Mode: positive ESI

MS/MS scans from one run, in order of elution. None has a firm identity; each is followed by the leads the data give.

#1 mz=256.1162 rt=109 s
70.065 17 C4H8N+
84.081 9 C5H10N+
84.960 8
86.097 14 C5H12N+
89.060 17 C4H9O2+
98.097 72 C6H12N+
115.087 7
140.071 7 C7H10NO2+
221.080 7
256.116 100 C10H19NNaO5+ precursor
Result: [M+Na]+ of C10H19NO5; best candidate, uncertain: Methyl pantothenate, COC(=O)CCNC(=O)C(O)C(C)(C)CO. Class: Carboxylic acids and derivatives. Another ion of the same compound would help confirm this. Confidence 0.56.

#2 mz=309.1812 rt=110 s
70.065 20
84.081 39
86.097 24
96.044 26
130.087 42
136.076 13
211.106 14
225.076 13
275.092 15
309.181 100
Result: Small ions: 136.076 C8H10NO+, 130.087 C6H12NO2+, 96.044 C5H6NO+, 86.097 C5H12N+, 84.081 C5H10N+, 70.065 C4H8N+. Candidate ion formulas, none certain: C16H25N2O4+ 0.22. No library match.

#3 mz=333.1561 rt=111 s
70.065 76 C4H8N+
83.061 38 C4H7N2+
86.097 39 C5H12N+
120.081 33 C8H10N+
130.065 25 C9H8N+
143.118 26 C7H15N2O+
187.108 100 C8H15N2O3+
187.144 42
188.071 46 C11H10NO2+
315.145 77 C16H19N4O3+ (H2O lost)
Result: Tentatively Glutaminyl-tryptophan, NC(=O)CCC(N)C(=O)NC(Cc1c[nH]c2ccccc12)C(=O)O or a related isomer (C16H20N4O4, [M+H]+). Class: Carboxylic acids and derivatives. Confidence 0.57.
Chance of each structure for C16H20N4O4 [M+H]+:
  0.57 Glutaminyl-tryptophan, NC(=O)CCC(N)C(=O)NC(Cc1c[nH]c2ccccc12)C(=O)O
  0.43 not listed

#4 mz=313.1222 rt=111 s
70.065 11 C4H8N+
72.081 5 C4H10N+
86.097 9 C5H12N+
110.072 6
120.081 14 C8H10N+
136.076 100 C8H10NO+
137.079 7
150.059 9 C5H12NO2S+
166.086 11 C9H12NO2+
313.118 11 C14H21N2O4S+ precursor
Result: Tentatively Tyr-Met, CSCCC(NC(=O)C(N)Cc1ccc(O)cc1)C(=O)O or a related isomer (C14H20N2O4S, [M+H]+). Class: Carboxylic acids and derivatives. Confidence 0.60.
Chance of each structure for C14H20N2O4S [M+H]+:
  0.60 Tyr-Met, CSCCC(NC(=O)C(N)Cc1ccc(O)cc1)C(=O)O
  0.05 Methionyl-tyrosine, CSCCC(N)C(=O)NC(Cc1ccc(O)cc1)C(=O)O
  0.35 not listed

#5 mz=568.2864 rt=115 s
84.081 88 C5H10N+
140.071 32 C7H10NO2+
156.102 23 C8H14NO2+
202.159 30 C14H20N+
228.123 28 C11H18NO4+
244.133 70 C15H18NO2+
246.134 79 C11H20NO5+
246.149 100 C15H20NO2+
387.192 82 C21H27N2O5+
406.233 27 C21H32N3O5+
Result: Likely formula C27H41N3O10 ([M+H]+, ion C27H42N3O10+). Class: Carboxylic acids and derivatives. Confidence 0.84.
Chance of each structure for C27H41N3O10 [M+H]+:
  0.21 O=C(O)C(CCc1ccccc1)NC(CCCCNCC(=O)C(O)C(O)C(O)CO)C(=O)N1CCCC1C(=O)O (in silico)
  0.79 not listed

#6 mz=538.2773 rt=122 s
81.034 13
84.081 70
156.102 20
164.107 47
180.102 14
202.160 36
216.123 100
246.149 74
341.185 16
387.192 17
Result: Small ions: 164.107 C10H14NO+, 156.102 C8H14NO2+, 84.081 C5H10N+, 81.034 C5H5O+. Formula: undetermined. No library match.

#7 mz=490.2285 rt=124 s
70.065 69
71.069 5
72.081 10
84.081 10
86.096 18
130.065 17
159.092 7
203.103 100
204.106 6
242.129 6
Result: Small ions: 159.092 C10H11N2+, 130.065 C9H8N+, 86.096 C5H12N+, 84.081 C5H10N+, 72.081 C4H10N+, 70.065 C4H8N+. Formula: undetermined. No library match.

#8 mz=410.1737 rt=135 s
56.050 10 C3H6N+
70.065 100 C4H8N+
72.081 12 C4H10N+
84.081 25 C5H10N+
86.096 29 C5H12N+
104.053 22 C4H10NS+
120.081 9 C8H10N+
136.076 23 C8H10NO+
247.111 21
279.134 47 C14H19N2O4+
Result: Best ion formula, uncertain: C19H28N3O5S+. Confidence 0.53.
Chance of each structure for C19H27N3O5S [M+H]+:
  0.21 Met-Pro-Tyr, CSCCC(N)C(=O)N1CCCC1C(=O)NC(Cc1ccc(O)cc1)C(=O)O
  0.06 Met-Tyr-Pro, CSCCC(N)C(=O)NC(Cc1ccc(O)cc1)C(=O)N1CCCC1C(=O)O
  0.04 Tyr-Pro-Met, CSCCC(NC(=O)C1CCCN1C(=O)C(N)Cc1ccc(O)cc1)C(=O)O
  0.69 not listed
